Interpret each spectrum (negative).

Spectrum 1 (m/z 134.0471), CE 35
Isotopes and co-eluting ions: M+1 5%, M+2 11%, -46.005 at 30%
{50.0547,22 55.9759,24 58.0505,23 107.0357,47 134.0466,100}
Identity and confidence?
Precursor loses HCN to 107.0357. Ion formula C5H4N5-; adduct and structure open. This scan alone may not settle the call. RT = 16.7 min

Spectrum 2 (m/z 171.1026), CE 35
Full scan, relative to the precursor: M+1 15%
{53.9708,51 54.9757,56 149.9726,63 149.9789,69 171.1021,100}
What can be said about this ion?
Ion formula probably C9H15O3-. This scan alone may not settle the call. Much of the strong signal is not assigned to this ion. RT = 16.9 min

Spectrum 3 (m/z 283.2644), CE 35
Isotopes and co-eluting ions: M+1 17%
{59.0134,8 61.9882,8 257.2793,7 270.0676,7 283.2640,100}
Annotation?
Ion formula C18H35O2-; adduct and structure open. RT = 16.8 min

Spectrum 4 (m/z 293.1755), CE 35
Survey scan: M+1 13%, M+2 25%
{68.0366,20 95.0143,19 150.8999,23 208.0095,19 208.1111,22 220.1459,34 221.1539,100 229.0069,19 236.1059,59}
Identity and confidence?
Ion formula C17H25O4-; adduct and structure open. This scan alone may not settle the call. RT = 16.8 min

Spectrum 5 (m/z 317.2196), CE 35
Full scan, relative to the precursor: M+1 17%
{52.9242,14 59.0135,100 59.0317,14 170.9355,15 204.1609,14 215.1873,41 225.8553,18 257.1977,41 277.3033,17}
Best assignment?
Precursor loses C2H4O2 to 257.1977. Fragment formulas: 257.1977 C12H25N4O2-, 215.1873 C10H23N4O-, 59.0135 C2H3O2-. Ion formula probably C14H29N4O4-. RT = 16.9 min

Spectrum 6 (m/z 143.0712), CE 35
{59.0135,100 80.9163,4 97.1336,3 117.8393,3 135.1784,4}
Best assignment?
Ion C7H11O3-, likely [M-H]- of C7H12O3; structure open. The spectrum may be mixed. RT = 16.8 min

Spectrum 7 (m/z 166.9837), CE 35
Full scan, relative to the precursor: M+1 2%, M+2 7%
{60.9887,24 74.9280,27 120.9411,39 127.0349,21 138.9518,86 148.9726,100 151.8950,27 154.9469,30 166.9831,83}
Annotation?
Reads as inorganic or metal-containing ion. RT = 16.8 min

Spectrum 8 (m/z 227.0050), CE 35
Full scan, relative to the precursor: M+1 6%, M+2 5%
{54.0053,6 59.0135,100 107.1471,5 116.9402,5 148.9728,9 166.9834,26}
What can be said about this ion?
Precursor loses C2H4O2 to 166.9834. Formula candidates: C6H11O5S2-, score 0.27. RT = 16.8 min

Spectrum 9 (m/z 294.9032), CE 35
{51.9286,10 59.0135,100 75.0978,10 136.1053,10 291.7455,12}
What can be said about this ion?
Reads as salt cluster ion (C4H6O8ClK2-). This scan alone may not settle the call. The spectrum may be mixed. RT = 16.9 min

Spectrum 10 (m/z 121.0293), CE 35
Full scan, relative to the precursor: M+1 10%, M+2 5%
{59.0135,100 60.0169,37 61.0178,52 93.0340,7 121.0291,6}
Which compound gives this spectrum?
Ion C7H5O2-, likely [M-H]- of C7H6O2; structure open. RT = 16.8 min

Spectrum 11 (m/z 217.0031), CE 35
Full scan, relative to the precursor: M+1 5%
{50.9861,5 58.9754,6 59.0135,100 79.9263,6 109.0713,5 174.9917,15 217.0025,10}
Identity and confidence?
Precursor loses C2H2O to 174.9917. Formula candidates: C4H11O6P2-, score 0.08. RT = 16.9 min

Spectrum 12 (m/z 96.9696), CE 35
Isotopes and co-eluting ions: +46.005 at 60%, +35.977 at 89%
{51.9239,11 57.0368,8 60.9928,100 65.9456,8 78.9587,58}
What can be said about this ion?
Precursor loses H2O to 78.9587, HCl to 60.9928. Ion CH2ClO3-, likely [M-H]- of CH3ClO3; structure open. This scan alone may not settle the call. RT = 16.9 min.
Structure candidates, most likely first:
  chloromethanetriol, OC(O)(O)Cl as [M-H]- 24%
  Carbonic acid, O=C(O)O as [M+Cl]- 6%
  other 70%

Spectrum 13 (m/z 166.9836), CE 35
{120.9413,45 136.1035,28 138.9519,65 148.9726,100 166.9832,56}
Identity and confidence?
Reads as inorganic or metal-containing ion. RT = 16.8 min

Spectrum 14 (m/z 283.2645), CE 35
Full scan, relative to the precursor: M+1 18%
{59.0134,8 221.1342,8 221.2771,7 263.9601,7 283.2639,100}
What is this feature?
Ion formula probably C18H35O2-. RT = 16.9 min

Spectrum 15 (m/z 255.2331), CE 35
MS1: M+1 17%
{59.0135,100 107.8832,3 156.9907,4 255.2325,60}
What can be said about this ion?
Ion C16H31O2-, likely [M-H]- of C16H32O2; structure open. RT = 16.8 min.
Structure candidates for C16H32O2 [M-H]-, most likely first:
  Tetradecyl acetate, CCCCCCCCCCCCCCOC(C)=O 25%
  tetradecan-2-yl acetate, CCCCCCCCCCCCC(C)OC(C)=O 5%
  tetradecan-7-yl acetate, CCCCCCCC(CCCCCC)OC(C)=O 4%
  tetradecan-6-yl acetate, CCCCCCCCC(CCCCC)OC(C)=O 3%
  other 63%

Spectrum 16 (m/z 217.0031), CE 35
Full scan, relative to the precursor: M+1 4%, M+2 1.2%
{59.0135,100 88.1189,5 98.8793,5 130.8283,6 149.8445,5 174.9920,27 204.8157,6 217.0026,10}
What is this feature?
Precursor loses C2H2O to 174.9920. Formula candidates: C4H11O6P2-, score 0.29. RT = 17.0 min

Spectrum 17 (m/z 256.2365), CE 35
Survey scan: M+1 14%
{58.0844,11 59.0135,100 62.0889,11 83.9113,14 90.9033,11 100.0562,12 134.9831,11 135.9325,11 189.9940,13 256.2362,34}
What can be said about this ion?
Ion C16H31O2-, likely [M-H]- of C16H32O2; structure open. The selected precursor is its M+1 isotope peak. RT = 16.9 min

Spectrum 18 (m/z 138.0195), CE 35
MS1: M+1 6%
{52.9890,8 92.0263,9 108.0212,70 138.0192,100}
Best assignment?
Ion C6H4NO3-, likely [M-H]- of C6H5NO3; structure open. RT = 16.9 min

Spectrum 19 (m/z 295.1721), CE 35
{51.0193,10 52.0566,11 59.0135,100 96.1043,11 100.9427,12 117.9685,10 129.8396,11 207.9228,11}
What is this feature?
Ion formula probably C17H25O4-. The selected precursor is its M+2 isotope peak. The spectrum may be mixed. RT = 17.0 min

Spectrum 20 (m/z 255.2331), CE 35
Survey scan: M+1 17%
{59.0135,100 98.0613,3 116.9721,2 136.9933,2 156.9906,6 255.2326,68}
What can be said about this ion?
Ion C16H31O2-, likely [M-H]- of C16H32O2; structure open. RT = 16.9 min.
Structure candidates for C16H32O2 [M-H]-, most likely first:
  Palmitic acid, CCCCCCCCCCCCCCCC(=O)O 35%
  Tetradecyl acetate, CCCCCCCCCCCCCCOC(C)=O 11%
  other 54%

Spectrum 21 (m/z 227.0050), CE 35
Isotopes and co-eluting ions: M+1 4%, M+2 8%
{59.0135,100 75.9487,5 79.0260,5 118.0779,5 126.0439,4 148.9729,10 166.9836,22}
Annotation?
Precursor loses C2H4O2 to 166.9836. Formula candidates: C6H11O5S2-, score 0.28. RT = 16.9 min

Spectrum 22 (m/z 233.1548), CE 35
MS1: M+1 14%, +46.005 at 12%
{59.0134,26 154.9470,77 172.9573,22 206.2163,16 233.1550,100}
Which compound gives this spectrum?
Ion formula probably C15H21O2-. This scan alone may not settle the call. RT = 16.8 min

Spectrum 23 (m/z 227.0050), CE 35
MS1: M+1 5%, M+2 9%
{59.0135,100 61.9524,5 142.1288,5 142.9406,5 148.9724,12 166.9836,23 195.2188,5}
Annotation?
Precursor loses C2H4O2 to 166.9836. Formula candidates: C6H11O5S2-, score 0.35. RT = 16.8 min

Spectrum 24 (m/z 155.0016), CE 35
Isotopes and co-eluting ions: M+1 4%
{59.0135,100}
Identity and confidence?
Ion formula probably C3H7O5S-. The call may need more than this one scan. RT = 16.9 min.
Structure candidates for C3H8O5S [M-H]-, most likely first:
  LLQ, O=S(=O)(O)CC(O)CO 39%
  other 61%

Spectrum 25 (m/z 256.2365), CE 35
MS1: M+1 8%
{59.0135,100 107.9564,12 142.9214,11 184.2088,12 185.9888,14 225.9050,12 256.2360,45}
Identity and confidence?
Ion C16H31O2-, likely [M-H]- of C16H32O2; structure open. The selected precursor is its M+1 isotope peak. RT = 16.9 min

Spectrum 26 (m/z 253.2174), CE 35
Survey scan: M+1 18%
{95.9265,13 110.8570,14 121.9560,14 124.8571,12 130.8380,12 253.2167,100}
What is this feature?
Ion formula probably C16H29O2-. RT = 16.8 min

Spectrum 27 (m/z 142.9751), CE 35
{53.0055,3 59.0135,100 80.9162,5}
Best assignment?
Ion formula probably C2H4ClO5-. Another ion of the same compound would help confirm this. The spectrum may be mixed. RT = 16.8 min

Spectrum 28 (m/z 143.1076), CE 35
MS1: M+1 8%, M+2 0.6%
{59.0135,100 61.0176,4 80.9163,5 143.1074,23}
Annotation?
Ion C8H15O2-, likely [M-H]- of C8H16O2; structure open. RT = 16.8 min.
Structure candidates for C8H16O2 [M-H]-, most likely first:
  octanoate, CCCCCCCC(=O)O 27%
  Hexyl acetate, CCCCCCOC(C)=O 6%
  other 67%

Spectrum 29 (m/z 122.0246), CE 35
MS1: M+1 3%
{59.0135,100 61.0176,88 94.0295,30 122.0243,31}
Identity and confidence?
Precursor loses CO to 94.0295. Ion formula probably C6H4NO2-. This scan alone may not settle the call. RT = 16.9 min

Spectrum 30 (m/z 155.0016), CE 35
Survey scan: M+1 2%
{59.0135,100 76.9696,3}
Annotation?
Ion formula probably C3H7O5S-. The call may need more than this one scan. RT = 16.8 min.
Structure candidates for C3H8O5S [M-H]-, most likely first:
  LLQ, O=S(=O)(O)CC(O)CO 45%
  2,2-dihydroxypropane-1-sulfonic acid, CC(O)(O)CS(=O)(=O)O 3%
  other 52%

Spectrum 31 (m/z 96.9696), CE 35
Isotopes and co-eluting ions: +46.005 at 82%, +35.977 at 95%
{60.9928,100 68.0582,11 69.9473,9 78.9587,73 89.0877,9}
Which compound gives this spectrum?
Precursor loses H2O to 78.9587, HCl to 60.9928. Ion CH2ClO3-, likely [M-H]- of CH3ClO3; structure open. This scan alone may not settle the call. RT = 16.8 min.
Structure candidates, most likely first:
  chloromethanetriol, OC(O)(O)Cl as [M-H]- 28%
  Carbonic acid, O=C(O)O as [M+Cl]- 5%
  other 67%

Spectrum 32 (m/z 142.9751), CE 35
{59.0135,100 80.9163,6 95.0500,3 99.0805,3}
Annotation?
Ion formula probably C2H4ClO5-. Another ion of the same compound would help confirm this. The spectrum may be mixed. RT = 17.0 min

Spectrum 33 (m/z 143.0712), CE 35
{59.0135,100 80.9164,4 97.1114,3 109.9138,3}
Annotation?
Ion C7H11O3-, likely [M-H]- of C7H12O3; structure open. The spectrum may be mixed. RT = 16.8 min

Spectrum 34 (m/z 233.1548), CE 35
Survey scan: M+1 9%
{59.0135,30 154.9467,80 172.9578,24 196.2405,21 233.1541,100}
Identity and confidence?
Ion formula probably C15H21O2-. This scan alone may not settle the call. RT = 16.9 min

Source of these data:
Species: Vibrio cholerae
MS platform: Thermo Fusion Orbitrap
Method: hilic neg
Material: bacterial cells
Strain: N16961 background
Run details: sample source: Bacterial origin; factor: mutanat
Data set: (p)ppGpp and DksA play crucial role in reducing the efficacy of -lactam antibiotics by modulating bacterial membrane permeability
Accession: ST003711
